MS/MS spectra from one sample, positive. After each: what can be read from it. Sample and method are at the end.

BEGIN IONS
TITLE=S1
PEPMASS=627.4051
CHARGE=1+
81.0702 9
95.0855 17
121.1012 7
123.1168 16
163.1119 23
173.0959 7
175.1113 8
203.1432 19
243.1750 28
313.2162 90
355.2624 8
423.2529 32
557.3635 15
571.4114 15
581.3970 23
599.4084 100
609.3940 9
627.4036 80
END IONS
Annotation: Losses from the precursor: CO to 599.4084, CH2O2 to 581.3970. Candidate ion formulas, none certain: C41H55O5+ (score 0.65, explains 100%); C36H55N2O7+ (score 0.17, explains 100%). Top candidate: [M+H]+ of C41H54O5. If C41H55O5+: fragment formulas: 609.3940 C41H53O4+, 599.4084 C40H55O4+, 581.3970 C40H53O3+, 571.4114 C39H55O3+, 557.3635 C37H49O4+, 423.2529 C27H35O4+, 355.2624 C24H35O2+, 313.2162 C21H29O2+, 243.1750 C17H23O+, 203.1432 C14H19O+, 175.1113 C12H15O+, 173.0959 C12H13O+, 163.1119 C11H15O+, 123.1168 C9H15+, 121.1012 C9H13+, 95.0855 C7H11+, 81.0702 C6H9+. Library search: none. Retention time: 364 s.

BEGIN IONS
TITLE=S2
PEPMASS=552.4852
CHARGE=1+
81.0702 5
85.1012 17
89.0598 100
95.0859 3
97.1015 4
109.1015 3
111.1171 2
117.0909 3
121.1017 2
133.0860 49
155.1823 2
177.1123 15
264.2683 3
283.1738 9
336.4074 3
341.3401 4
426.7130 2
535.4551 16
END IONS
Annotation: Tentatively CCCCCCCCCCCCCCCCCCOCCOCCOCCOCCOCCOCCO or a related isomer (C30H62O7, [M+NH4]+). Class: Organooxygen compounds. Retention time: 372 s.
Assigned peaks: 81.0702 = C6H9+; 85.1012 = C6H13+; 97.1015 = C7H13+; 283.1738 = C12H27O7+; 535.4551 = C30H63O7+
Candidates for C30H62O7 [M+NH4]+, with the chance of each: CCCCCCCCCCCCCCCCCCOCCOCCOCCOCCOCCOCCO: 0.57; none of these: 0.43

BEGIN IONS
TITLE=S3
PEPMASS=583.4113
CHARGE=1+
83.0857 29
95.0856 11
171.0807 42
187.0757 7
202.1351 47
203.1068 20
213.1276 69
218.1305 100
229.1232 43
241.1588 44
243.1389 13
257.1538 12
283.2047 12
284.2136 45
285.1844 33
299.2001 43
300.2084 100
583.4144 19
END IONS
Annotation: Ion C40H55O3+, likely [M+H]+ of C40H54O3; structure open. Class: Prenol lipids. Retention time: 373 s.
Assigned peaks: 83.0857 = C6H11+; 95.0856 = C7H11+; 171.0807 = C12H11O+; 187.0757 = C12H11O2+; 203.1068 = C13H15O2+; 213.1276 = C15H17O+; 229.1232 = C15H17O2+; 241.1588 = C17H21O+; 243.1389 = C16H19O2+; 257.1538 = C17H21O2+; 283.2047 = C20H27O+; 285.1844 = C19H25O2+; 299.2001 = C20H27O2+; 583.4144 = precursor
Candidates for C40H54O3 [M+H]+, with the chance of each: CC(C)c1cc2c(cc1O)C1(C)CCCC(C)(C)C1C(Oc1cc3c(cc1C(C)C)C=CC1C(C)(C)CCCC31C)C2=O (in silico): 0.11; none of these: 0.89

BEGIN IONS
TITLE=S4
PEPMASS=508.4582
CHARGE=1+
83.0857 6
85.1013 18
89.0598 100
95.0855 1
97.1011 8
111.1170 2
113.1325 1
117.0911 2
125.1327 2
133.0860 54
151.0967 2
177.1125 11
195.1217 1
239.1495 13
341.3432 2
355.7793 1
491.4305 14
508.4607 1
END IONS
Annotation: Tentatively 2-[2-[2-[2-(2-octadecoxyethoxy)ethoxy]ethoxy]ethoxy]ethanol, CCCCCCCCCCCCCCCCCCOCCOCCOCCOCCOCCO or a related isomer (C28H58O6, [M+NH4]+). Class: Organooxygen compounds. Retention time: 372 s.
Assigned peaks: 83.0857 = C6H11+; 85.1013 = C6H13+; 97.1011 = C7H13+; 239.1495 = C10H23O6+; 491.4305 = C28H59O6+; 508.4607 = precursor
Candidates for C28H58O6 [M+NH4]+, with the chance of each: 2-[2-[2-[2-(2-octadecoxyethoxy)ethoxy]ethoxy]ethoxy]ethanol, CCCCCCCCCCCCCCCCCCOCCOCCOCCOCCOCCO: 0.60; none of these: 0.40

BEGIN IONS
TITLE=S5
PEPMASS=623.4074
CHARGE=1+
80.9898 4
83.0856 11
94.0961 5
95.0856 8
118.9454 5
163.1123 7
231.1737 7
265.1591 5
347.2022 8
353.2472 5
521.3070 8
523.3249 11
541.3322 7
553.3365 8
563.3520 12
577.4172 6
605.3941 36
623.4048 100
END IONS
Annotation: Losses from the precursor: H2O to 605.3941. Low-mass fragments fit 83.0856 C6H11+. Candidate ion formulas, none certain: C37H55N2O6+ (score 0.40, explains 87%). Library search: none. Retention time: 384 s.

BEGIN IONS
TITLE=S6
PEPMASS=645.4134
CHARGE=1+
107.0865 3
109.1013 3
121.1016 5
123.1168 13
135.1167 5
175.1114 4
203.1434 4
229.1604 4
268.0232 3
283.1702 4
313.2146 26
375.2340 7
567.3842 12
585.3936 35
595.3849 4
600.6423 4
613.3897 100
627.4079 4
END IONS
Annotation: Losses from the precursor: CH4O to 613.3897, C2H4O2 to 585.3936. Candidate ion formulas, none certain: C41H57O6+ (score 0.13, explains 87%). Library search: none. Retention time: 370 s.

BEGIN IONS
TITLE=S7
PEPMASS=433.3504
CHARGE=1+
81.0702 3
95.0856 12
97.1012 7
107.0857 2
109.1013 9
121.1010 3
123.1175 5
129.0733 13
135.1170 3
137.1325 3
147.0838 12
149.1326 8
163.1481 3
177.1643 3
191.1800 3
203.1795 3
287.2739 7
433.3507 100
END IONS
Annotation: Low-mass fragments fit 123.1175 C9H15+, 97.1012 C7H13+. Candidate ion formulas, none certain: C28H49OS+ (score 0.32, explains 100%). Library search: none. Retention time: 390 s.

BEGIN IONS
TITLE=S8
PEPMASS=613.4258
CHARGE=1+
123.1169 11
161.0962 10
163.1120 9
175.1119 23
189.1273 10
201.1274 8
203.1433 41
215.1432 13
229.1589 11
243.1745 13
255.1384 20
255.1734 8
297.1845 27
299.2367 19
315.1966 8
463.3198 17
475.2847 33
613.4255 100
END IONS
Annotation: Ion formula probably C41H57O4+. This scan alone may not settle the call. Retention time: 368 s.
Assigned peaks: 123.1169 = C9H15+; 161.0962 = C11H13O+; 163.1120 = C11H15O+; 175.1119 = C12H15O+; 189.1273 = C13H17O+; 201.1274 = C14H17O+; 203.1433 = C14H19O+; 215.1432 = C15H19O+; 229.1589 = C16H21O+; 243.1745 = C17H23O+; 255.1384 = C17H19O2+; 255.1734 = C18H23O+; 297.1845 = C20H25O2+; 299.2367 = C21H31O+; 315.1966 = C20H27O3+; 463.3198 = C31H43O3+; 475.2847 = C31H39O4+; 613.4255 = precursor

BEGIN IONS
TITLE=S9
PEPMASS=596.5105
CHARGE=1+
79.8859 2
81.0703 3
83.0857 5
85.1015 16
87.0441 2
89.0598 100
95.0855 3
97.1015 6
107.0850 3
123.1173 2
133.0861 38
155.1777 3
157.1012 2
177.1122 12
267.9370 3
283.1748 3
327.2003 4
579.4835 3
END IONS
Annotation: Tentatively CCCCCCCCCCCCCCCCCCOCCOCCOCCOCCOCCOCCOCCO or a related isomer (C32H66O8, [M+NH4]+). Class: Organooxygen compounds. Retention time: 371 s.
Assigned peaks: 83.0857 = C6H11+; 85.1015 = C6H13+; 97.1015 = C7H13+
Candidates for C32H66O8 [M+NH4]+, with the chance of each: CCCCCCCCCCCCCCCCCCOCCOCCOCCOCCOCCOCCOCCO: 0.57; none of these: 0.43

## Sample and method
Listed for the study as a whole: Pseudomonas, Bacillus, Melon
Instrument: Q Exactive
Material: soil
Treatment: Bacillus FZB42
Data set: bacterized plants
